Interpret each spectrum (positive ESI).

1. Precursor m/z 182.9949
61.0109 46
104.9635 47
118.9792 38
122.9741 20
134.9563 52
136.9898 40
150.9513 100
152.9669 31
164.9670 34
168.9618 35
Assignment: Reads as inorganic or metal-containing ion. Observed at 25.4 min.

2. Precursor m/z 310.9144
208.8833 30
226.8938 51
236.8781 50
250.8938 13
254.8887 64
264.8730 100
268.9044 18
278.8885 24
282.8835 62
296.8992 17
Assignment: Reads as inorganic or metal-containing ion. Observed at 25.4 min.

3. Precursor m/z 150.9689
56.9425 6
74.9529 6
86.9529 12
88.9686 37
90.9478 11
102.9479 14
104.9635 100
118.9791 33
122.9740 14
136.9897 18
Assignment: Reads as inorganic or metal-containing ion. Observed at 25.4 min.

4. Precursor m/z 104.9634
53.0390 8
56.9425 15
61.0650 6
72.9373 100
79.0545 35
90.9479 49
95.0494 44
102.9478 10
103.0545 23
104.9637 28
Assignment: Reads as iron adduct ion (FeCH5O2+). Observed at 25.4 min.

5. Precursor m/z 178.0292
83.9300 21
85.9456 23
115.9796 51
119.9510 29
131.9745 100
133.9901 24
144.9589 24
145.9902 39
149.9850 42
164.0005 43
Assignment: Reads as inorganic or metal-containing ion. Observed at 25.4 min.

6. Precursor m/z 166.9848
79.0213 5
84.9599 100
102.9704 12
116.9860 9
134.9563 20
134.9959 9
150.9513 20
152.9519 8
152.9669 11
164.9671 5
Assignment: Reads as inorganic or metal-containing ion. Observed at 25.5 min.

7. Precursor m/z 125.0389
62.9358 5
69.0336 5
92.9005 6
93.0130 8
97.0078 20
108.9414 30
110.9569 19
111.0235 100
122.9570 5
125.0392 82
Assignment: Losses from the precursor: C2H4 to 97.0078. Observed at 25.5 min.

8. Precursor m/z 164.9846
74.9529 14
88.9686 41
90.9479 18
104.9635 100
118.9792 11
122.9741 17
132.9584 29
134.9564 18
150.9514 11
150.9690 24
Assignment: Reads as inorganic or metal-containing ion. Observed at 25.5 min.

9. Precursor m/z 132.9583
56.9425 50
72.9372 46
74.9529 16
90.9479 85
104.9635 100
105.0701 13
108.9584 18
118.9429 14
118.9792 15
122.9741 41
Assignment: Reads as inorganic or metal-containing ion. Observed at 25.5 min.

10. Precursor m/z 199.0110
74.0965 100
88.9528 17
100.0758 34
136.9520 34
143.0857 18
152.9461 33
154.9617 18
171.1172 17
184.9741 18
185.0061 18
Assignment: Reads as nickel adduct ion (NiC4H13O5+). A better scan would help confirm this. Observed at 25.5 min.

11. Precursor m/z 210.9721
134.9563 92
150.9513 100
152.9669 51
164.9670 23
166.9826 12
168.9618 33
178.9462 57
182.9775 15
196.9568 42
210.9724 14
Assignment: Reads as inorganic or metal-containing ion. Observed at 25.5 min.

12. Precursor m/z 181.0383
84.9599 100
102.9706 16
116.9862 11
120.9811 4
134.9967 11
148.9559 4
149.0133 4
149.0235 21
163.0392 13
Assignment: Reads as calcium adduct ion (CaC4H13O5+). Observed at 25.5 min.

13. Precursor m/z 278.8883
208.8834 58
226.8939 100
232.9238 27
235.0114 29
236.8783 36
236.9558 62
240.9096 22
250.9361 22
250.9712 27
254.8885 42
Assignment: Reads as inorganic or metal-containing ion. Observed at 25.5 min.

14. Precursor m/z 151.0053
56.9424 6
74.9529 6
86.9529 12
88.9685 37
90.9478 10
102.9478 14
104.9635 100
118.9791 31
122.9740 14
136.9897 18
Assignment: Reads as inorganic or metal-containing ion. Observed at 25.5 min.

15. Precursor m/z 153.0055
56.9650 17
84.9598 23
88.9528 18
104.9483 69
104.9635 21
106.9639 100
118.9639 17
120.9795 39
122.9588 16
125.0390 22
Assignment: Reads as inorganic or metal-containing ion. Observed at 25.5 min.

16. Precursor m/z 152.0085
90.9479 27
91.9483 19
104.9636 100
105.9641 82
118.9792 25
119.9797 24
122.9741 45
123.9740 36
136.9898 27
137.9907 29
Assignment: Reads as inorganic or metal-containing ion. Observed at 25.5 min.

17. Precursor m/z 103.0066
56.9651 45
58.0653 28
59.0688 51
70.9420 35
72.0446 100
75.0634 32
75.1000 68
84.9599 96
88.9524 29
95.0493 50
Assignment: Reads as inorganic or metal-containing ion. A better scan would help confirm this. Observed at 25.5 min.

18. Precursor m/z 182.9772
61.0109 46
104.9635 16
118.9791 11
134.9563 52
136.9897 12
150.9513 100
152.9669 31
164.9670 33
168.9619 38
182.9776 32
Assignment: Reads as inorganic or metal-containing ion. Observed at 25.5 min.

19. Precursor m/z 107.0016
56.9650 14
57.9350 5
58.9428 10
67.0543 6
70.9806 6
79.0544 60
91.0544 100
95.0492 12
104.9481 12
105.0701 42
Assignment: No annotation. Observed at 25.5 min.

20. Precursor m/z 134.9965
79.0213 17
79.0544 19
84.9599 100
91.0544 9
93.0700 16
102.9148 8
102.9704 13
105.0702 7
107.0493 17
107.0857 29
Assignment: Reads as inorganic or metal-containing ion. A better scan would help confirm this. Observed at 25.5 min.

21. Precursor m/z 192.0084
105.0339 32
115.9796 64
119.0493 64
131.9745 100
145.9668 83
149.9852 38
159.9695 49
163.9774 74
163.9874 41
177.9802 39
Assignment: Reads as inorganic or metal-containing ion. Observed at 25.6 min.

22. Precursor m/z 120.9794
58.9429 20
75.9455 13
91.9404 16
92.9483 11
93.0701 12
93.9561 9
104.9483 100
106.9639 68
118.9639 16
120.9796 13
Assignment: Reads as inorganic or metal-containing ion. Observed at 25.6 min.

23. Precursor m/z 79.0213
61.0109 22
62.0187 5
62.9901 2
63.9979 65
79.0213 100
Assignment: Dimethyl sulfoxide, C[S+](C)[O-]; C2H6OS, [M+H]+. No standard was run. Observed at 25.6 min.
Assigned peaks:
  61.0109 = C2H5S+ loss of H2O
  79.0213 = C2H7OS+ precursor
Chance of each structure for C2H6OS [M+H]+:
  Dimethyl sulfoxide, C[S+](C)[O-]: 0.90
  other: 0.10

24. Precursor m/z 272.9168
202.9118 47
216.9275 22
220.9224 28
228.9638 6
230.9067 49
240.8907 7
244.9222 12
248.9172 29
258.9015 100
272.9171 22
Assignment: Reads as inorganic or metal-containing ion. Observed at 25.6 min.

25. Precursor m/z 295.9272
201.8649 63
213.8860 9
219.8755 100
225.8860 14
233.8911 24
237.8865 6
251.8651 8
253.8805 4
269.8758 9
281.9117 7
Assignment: Reads as inorganic or metal-containing ion. Observed at 25.6 min.

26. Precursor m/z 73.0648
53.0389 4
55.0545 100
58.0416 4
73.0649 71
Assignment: Ion C4H9O+, likely [M+H]+ of C4H8O; structure open. Observed at 25.6 min.
Assigned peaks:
  55.0545 = C4H7+ loss of H2O
  73.0649 = C4H9O+ precursor
Chance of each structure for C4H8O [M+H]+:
  Butanone, CCC(C)=O: 0.47
  2-methylpropanal, CC(C)C=O: 0.11
  other: 0.42

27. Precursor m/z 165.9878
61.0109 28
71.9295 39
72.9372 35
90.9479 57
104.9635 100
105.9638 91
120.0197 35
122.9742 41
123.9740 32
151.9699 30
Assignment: Reads as inorganic or metal-containing ion. Observed at 25.6 min.

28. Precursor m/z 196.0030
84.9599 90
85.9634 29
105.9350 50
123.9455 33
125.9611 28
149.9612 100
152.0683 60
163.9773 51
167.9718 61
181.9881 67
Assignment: Reads as inorganic or metal-containing ion. Observed at 25.6 min.

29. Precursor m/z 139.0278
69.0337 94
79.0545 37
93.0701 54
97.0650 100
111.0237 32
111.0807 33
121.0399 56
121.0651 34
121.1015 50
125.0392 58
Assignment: By mass alone: 69.0337 C4H5O+. Observed at 25.6 min.

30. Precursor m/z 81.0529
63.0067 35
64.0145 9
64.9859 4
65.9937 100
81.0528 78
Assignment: Best ion formula, uncertain: C5H6N+. The selected precursor is its M+1 isotope peak. Observed at 25.6 min.

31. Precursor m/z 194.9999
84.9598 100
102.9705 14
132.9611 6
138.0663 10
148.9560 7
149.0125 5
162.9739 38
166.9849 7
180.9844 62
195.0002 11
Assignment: Reads as inorganic or metal-containing ion. Observed at 25.6 min.

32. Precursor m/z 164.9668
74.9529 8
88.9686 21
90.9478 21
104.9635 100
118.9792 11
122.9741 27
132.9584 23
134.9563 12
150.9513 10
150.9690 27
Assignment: Reads as inorganic or metal-containing ion. Observed at 25.6 min.

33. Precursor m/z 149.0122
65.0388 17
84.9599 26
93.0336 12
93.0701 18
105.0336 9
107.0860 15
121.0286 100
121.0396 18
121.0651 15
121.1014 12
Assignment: Reads as inorganic or metal-containing ion. A better scan would help confirm this. Observed at 25.6 min.

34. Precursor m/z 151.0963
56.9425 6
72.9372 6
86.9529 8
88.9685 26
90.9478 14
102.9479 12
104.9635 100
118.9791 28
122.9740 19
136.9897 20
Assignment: Best ion formula, uncertain: C6H15O4+. Much of the strong signal is not assigned to this ion. Observed at 25.6 min.

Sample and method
Acquired on: Q Exactive HF
Preparation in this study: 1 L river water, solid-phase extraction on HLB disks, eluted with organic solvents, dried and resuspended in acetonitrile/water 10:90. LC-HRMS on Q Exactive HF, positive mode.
This injection: material: river surface water; setting: river, Luxembourg monitoring; method: LC-HRMS Q Exactive HF, positive mode; extract: solid-phase extraction (HLB disk), acetonitrile/water 10:90
Project: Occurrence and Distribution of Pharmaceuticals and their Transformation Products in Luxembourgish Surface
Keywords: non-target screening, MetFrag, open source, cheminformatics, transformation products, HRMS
